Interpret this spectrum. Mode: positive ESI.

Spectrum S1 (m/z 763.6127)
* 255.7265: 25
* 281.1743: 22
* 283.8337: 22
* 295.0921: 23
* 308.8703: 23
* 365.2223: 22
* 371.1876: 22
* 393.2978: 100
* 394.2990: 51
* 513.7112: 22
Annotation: Best ion formula, uncertain: C44H84NaO8+. Another ion of the same compound would help confirm this. Some main peaks are unassigned, so the spectrum may be mixed. Retention 8.0 min.

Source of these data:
Acquired on: maXis
Run type: standard
Extract: methanol
Dose: 10 µM
Study: NIH Pharmacologically Active Library
